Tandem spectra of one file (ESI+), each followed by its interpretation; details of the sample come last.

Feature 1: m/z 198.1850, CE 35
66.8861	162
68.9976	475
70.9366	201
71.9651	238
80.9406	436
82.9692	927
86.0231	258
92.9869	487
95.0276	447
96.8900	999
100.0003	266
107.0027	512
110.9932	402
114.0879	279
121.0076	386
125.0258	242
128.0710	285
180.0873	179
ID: Best ion formula, uncertain: C12H24NO+. Some main peaks are unassigned, so the spectrum may be mixed. It comes off at 76.1 min.

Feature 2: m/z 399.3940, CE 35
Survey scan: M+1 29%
324.3267	999	C21H42NO+ (loss of C3H9NO)
381.1636	17
ID: Best ion formula, uncertain: C24H51N2O2+. This scan alone may not settle the call. It comes off at 77.3 min.

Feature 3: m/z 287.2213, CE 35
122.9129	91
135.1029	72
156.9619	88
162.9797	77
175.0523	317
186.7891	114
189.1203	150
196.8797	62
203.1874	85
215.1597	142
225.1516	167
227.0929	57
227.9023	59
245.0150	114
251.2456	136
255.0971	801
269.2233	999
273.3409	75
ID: Best ion formula, uncertain: C16H31O4+. Some main peaks are unassigned, so the spectrum may be mixed. It comes off at 75.7 min.

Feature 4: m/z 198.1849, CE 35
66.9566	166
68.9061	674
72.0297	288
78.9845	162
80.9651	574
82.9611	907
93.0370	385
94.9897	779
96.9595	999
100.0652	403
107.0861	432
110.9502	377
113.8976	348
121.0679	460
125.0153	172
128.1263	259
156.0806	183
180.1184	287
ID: Formula: undetermined. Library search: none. It comes off at 76.6 min.

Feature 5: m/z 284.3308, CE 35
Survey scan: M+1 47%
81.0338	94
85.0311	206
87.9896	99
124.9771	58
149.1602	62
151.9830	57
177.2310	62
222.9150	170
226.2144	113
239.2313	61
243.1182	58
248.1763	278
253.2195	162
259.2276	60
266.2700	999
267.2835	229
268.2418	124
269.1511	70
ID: Best ion formula, uncertain: C19H42N+. Some main peaks are unassigned, so the spectrum may be mixed. It comes off at 77.3 min.

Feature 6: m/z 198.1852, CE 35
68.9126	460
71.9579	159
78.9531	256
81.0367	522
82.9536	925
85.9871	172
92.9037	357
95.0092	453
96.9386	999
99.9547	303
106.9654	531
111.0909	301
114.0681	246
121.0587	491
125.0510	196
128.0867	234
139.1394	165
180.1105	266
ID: Best ion formula, uncertain: C12H24NO+. Some main peaks are unassigned, so the spectrum may be mixed. It comes off at 75.6 min.

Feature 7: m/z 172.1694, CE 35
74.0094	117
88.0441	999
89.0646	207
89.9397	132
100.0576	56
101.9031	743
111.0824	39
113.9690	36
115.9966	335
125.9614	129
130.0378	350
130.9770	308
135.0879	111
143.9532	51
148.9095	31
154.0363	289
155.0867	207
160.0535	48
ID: Best ion formula, uncertain: C10H22NO+. Some main peaks are unassigned, so the spectrum may be mixed. It comes off at 76.1 min.

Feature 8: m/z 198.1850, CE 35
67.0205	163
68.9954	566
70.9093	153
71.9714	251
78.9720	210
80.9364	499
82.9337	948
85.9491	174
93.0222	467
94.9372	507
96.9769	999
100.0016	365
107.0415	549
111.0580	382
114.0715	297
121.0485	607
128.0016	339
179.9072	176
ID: Best ion formula, uncertain: C12H24NO+. Some main peaks are unassigned, so the spectrum may be mixed. It comes off at 77.0 min.

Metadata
Instrument: LTQ-FT (Thermo Fisher Scientific)
Run details: blank or medium control
Project: LC-MS analysis of parsley
